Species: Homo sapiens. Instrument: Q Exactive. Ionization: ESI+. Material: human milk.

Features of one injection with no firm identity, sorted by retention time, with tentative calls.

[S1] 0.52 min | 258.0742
104.107/100[C5H14NO+] 125.000/10[C4H6KO2+] 258.075/7[precursor] 86.097/6[C5H12N+] 184.074/5[C7H15KNO2+ (C2H2O3 lost)] 105.110/5 74.097/3
Annotation: Likely pantothenic acid, CC(C)(CO)C(O)C(=O)NCCC(=O)O (C9H17NO5, [M+K]+). Another ion of the same compound would help confirm this.

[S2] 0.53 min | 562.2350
220.118/100[C9H18NO5+] 90.055/59[C3H8NO2+] 202.107/19[C9H16NO4+] 221.122/10 116.034/10[C4H6NO3+] 184.097/8[C9H14NO3+] 495.855/6 151.975/4 72.993/4 110.945/4 153.982/4 72.100/4 142.119/4 73.983/4 128.168/4 124.076/3 55.047/3
Annotation: Ion C21H40NO16+, likely [M+H]+ of C21H39NO16; structure open.

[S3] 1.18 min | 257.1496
104.107/100[C5H14NO+] 130.050/52[C5H8NO3+] 111.081/42[C7H11O+] 84.045/27[C4H6NO+] 140.068/26 147.077/26[C5H11N2O3+] 129.066/20[C5H9N2O2+] 83.086/11[C6H11+] 95.086/8[C7H11+] 119.086/8[C9H11+] 89.060/8[C4H9O2+] 83.061/8[C4H7N2+] 97.131/7 55.055/7[C4H7+] 78.928/7 177.186/7
Annotation: Ion C12H21N2O4+, likely [M+H]+ of C12H20N2O4; structure open. Likely class: Carboxylic acids and derivatives. A better scan would help confirm this.
Possible structures for C12H20N2O4 [M+H]+ (probability): N(2)-[(2E)-3-methylhex-2-enoyl]-glutamine, CCCC(C)=CC(=O)NC(CCC(N)=O)C(=O)O 23% | 5-amino-2-(hept-2-enoylamino)-5-oxopentanoic acid, CCCCC=CC(=O)NC(CCC(N)=O)C(=O)O (in silico) 12% | not listed 65%

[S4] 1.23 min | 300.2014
89.060/100[C4H9O2+] 133.086/64[C6H13O3+] 193.139/53 102.091/44 283.175/36[C12H27O7+ (NH3 lost)] 123.117/33[C9H15+] 202.108/25[C9H16NO4+ (C3H14O3 lost)] 216.124/23[C10H18NO4+ (C2H12O3 lost)] 143.094/21 177.112/21 81.070/18[C6H9+] 300.199/16[precursor] 74.097/11 145.050/9[C6H9O4+] 115.039/8[C5H7O3+] 159.065/8[C7H11O4+] 99.044/7[C5H7O2+] 250.155/6
Annotation: Tentative composition C12H30NO7+.

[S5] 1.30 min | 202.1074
202.107/100[precursor] 167.107/73 171.029/28 139.003/26 157.013/25 184.097/24[C9H14NO3+ (H2O lost)] 121.101/23 109.065/22[C7H9O+ (C2H7NO3 lost)] 149.096/22 95.086/19[C7H11+] 123.080/19[C8H11O+ (CH5NO3 lost)] 107.085/18[C8H11+ (CH5NO4 lost)] 185.117/17 93.070/17[C7H9+] 124.076/17[C7H10NO+ (C2H6O3 lost)] 142.086/17[C7H12NO2+ (C2H4O2 lost)] 141.091/16[C8H13O2+ (CH3NO2 lost)] 98.024/15[C4H4NO2+]
Annotation: Tentative composition C9H16NO4+. A better scan would help confirm this.

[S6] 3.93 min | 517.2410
257.211/100[C15H29O3+] 57.070/20[C4H9+] 95.086/19[C7H11+] 85.101/14[C6H13+] 258.214/13 71.086/13[C5H11+] 183.175/11[C12H23O+] 89.060/10[C4H9O2+] 57.034/9[C3H5O+] 103.076/6[C5H11O2+] 109.101/6[C8H13+] 218.967/6 250.015/6 140.900/5 225.238/5 69.070/5[C5H9+] 108.113/5
Annotation: A weak lead: LPI 12:0, C21H41O12P, [M+H]+.

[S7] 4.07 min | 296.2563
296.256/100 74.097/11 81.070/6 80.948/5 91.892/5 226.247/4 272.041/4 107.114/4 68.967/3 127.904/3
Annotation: Tentative composition C16H35NNaO2+. Another ion of the same compound would help confirm this.

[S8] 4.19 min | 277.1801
137.060/100[C8H9O2+] 80.948/81 149.023/38[C8H5O3+] 81.070/13[C6H9+] 171.137/11[C10H19O2+] 175.112/11[C12H15O+] 111.044/10[C6H7O2+] 147.117/10[C11H15+] 90.977/9 91.891/9 219.057/8 93.070/8[C7H9+] 157.050/7 109.065/7[C7H9O+] 203.180/7[C15H23+ (C2H2O3 lost)] 135.117/7[C10H15+] 130.023/7 57.070/6[C4H9+]
Annotation: Tentatively shogaol, CCCCCC=CC(=O)CCc1ccc(O)c(OC)c1 or a related isomer (C17H24O3, [M+H]+).
Possible structures for C17H24O3 [M+H]+ (probability): shogaol, CCCCCC=CC(=O)CCc1ccc(O)c(OC)c1 31% | 2-(4-hydroxyphenyl)ethenyl nonanoate, CCCCCCCCC(=O)OC=Cc1ccc(O)cc1 5% | not listed 64%
